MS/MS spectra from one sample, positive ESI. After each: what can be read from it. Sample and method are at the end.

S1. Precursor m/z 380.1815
72.0812 99 C4H10N+
84.0800 65 C5H10N+
102.0551 54 C4H8NO2+
120.0798 999
121.0836 68
126.0525 51
133.0313 62
144.0683 114 C9H8N2+•
147.0456 54
150.0601 112
167.0814 81 C8H11N2O2+
201.1220 98 C9H17N2O3+ (loss of C9H9NO3)
213.0862 68 C9H13N2O4+ (loss of C9H13NO2)
219.1492 117 C13H19N2O+ (loss of C5H7NO5)
233.1113 83 C9H17N2O5+ (loss of C9H9NO)
261.0929 68
[M+H]+ of C18H25N3O6; a weak lead is Asp-Val-Phe, CC(C)C(NC(=O)C(N)CC(=O)O)C(=O)NC(Cc1ccccc1)C(=O)O or something close to it. Elutes at 88 s.

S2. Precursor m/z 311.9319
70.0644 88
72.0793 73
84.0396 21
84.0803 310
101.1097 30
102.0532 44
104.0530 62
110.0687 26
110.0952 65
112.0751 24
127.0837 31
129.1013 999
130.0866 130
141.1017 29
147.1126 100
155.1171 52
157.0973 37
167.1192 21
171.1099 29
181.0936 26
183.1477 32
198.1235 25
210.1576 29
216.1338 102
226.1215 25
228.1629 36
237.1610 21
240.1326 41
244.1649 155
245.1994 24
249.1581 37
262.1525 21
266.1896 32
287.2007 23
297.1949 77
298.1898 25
Small ions: 84.0803 C5H10N+, 70.0644 C4H8N+. Possible markers: 84.0803 (lysine or pipecolate immonium). Elutes at 133 s.

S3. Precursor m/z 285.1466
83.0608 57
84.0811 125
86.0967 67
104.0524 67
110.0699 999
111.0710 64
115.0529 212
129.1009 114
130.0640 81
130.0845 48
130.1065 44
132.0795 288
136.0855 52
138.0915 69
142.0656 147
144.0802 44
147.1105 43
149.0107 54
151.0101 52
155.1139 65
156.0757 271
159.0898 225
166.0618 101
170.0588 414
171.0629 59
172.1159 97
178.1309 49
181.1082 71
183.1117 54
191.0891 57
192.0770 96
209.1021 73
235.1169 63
Small ions: 138.0915 C8H12NO+, 86.0967 C5H12N+, 84.0811 C5H10N+, 83.0608 C4H7N2+. Elutes at 134 s.

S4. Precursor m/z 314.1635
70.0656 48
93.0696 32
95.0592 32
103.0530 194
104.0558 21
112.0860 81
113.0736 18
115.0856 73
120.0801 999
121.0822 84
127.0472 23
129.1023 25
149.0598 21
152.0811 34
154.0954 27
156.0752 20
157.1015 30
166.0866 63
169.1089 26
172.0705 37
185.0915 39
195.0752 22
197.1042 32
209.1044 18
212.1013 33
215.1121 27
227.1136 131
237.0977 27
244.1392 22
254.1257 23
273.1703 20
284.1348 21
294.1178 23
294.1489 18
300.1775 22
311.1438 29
Small ions: 115.0856 C5H11N2O+, 112.0860 C5H10N3+. Elutes at 138 s.

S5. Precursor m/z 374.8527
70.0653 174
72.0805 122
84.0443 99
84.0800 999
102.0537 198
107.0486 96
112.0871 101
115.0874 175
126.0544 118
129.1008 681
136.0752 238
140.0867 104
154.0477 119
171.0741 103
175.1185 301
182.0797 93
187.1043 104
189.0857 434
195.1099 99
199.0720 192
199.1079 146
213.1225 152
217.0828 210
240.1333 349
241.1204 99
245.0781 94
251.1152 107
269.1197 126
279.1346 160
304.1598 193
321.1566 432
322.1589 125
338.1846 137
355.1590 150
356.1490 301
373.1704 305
Small ions: 115.0874 C5H11N2O+, 84.0800 C5H10N+, 84.0443 C4H6NO+, 72.0805 C4H10N+, 70.0653 C4H8N+. Possible markers: 84.0800 (lysine or pipecolate immonium), 70.0653 (proline immonium). Elutes at 144 s.

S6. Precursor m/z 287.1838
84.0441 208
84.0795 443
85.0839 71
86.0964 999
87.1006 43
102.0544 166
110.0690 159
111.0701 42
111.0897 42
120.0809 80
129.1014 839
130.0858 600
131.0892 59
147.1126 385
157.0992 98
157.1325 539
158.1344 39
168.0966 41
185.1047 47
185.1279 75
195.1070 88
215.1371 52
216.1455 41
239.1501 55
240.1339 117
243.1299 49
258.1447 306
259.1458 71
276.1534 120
Small ions: 86.0964 C5H12N+, 84.0441 C4H6NO+. Possible markers: 86.0964 (leucine or isoleucine immonium), 84.0441 (glutamate or glutamine fragment). Elutes at 145 s.

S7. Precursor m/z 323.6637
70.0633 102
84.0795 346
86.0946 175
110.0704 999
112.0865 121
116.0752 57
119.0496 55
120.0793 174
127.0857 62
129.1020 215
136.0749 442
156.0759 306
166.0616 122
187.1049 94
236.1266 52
Small ions: 112.0865 C5H10N3+, 110.0704 C5H8N3+. Possible markers: 110.0704 (histidine immonium). Elutes at 152 s.

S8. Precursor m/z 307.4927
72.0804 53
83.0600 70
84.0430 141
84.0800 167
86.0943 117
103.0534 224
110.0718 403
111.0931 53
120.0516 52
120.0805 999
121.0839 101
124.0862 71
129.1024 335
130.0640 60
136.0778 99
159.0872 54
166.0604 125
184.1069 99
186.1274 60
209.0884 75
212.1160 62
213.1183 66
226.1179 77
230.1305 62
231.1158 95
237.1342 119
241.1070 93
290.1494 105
Small ions: 103.0534 C8H7+, 84.0800 C5H10N+, 83.0600 C4H7N2+, 72.0804 C4H10N+. Possible markers: 84.0800 (lysine or pipecolate immonium). Elutes at 161 s.

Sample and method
Organism: Mus musculus
Instrument: impact
Sample: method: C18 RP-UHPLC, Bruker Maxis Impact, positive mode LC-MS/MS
